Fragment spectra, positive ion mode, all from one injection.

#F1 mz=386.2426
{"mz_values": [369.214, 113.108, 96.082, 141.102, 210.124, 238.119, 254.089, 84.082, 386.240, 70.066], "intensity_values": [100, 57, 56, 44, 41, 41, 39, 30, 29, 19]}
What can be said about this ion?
Fragments with one fitting formula: 113.108 C6H13N2+, 96.082 C6H10N+, 84.082 C5H10N+, 70.066 C4H8N+. Often a marker: 84.082 (lysine or pipecolate immonium), 70.066 (proline immonium); isomers are possible. No confident formula. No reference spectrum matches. Eluted at 151 s.

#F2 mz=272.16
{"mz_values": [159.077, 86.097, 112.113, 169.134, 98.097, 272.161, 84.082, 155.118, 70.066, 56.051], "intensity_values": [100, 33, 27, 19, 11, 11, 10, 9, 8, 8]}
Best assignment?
Fragments with one fitting formula: 112.113 C7H14N+, 98.097 C6H12N+, 86.097 C5H12N+, 84.082 C5H10N+, 70.066 C4H8N+, 56.051 C3H6N+. Often a marker: 86.097 (leucine or isoleucine immonium); isomers are possible. No confident formula. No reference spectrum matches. Eluted at 155 s.

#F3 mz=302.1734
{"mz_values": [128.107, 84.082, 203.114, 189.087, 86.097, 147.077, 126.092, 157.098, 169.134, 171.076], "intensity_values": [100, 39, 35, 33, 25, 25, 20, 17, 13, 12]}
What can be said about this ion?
Fragments with one fitting formula: 86.097 C5H12N+, 84.082 C5H10N+. Often a marker: 86.097 (leucine or isoleucine immonium), 84.082 (lysine or pipecolate immonium); isomers are possible. No confident formula. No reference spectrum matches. Eluted at 160 s.

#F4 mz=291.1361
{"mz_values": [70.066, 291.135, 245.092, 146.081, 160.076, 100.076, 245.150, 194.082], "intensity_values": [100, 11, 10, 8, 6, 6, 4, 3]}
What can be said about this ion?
Fragments with one fitting formula: 146.081 C6H12NO3+, 70.066 C4H8N+. Often a marker: 70.066 (proline immonium); isomers are possible. No confident formula. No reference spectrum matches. Eluted at 162 s.

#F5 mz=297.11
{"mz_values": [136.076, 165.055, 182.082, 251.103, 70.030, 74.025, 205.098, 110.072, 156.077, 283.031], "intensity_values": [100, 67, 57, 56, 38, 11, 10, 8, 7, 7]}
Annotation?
Fragments with one fitting formula: 74.025 C2H4NO2+, 70.030 C3H4NO+. No confident formula. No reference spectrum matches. Eluted at 164 s.

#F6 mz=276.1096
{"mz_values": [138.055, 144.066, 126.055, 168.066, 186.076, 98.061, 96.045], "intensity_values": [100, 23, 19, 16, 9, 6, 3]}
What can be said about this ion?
No confident formula. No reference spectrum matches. Eluted at 165 s.

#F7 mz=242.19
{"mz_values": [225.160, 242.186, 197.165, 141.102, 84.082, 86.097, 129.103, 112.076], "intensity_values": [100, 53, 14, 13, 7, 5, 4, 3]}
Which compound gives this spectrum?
Fragments with one fitting formula: 86.097 C5H12N+, 84.082 C5H10N+. No confident formula. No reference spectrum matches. Eluted at 166 s.

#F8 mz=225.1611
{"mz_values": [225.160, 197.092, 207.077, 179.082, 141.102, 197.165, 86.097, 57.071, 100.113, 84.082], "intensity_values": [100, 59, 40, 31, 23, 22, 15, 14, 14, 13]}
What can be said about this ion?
Fragments with one fitting formula: 100.113 C6H14N+, 86.097 C5H12N+, 84.082 C5H10N+, 57.071 C4H9+. Often a marker: 86.097 (leucine or isoleucine immonium), 84.082 (lysine or pipecolate immonium); isomers are possible. No confident formula. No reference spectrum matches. Eluted at 171 s.

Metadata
Organism or sample type: Streptomyces coelicolor
Mass spectrometer: Diones UltiMate 3000
Preparation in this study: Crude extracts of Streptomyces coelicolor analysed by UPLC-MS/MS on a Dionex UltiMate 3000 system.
Project: Streptomyces data August 2019
MassIVE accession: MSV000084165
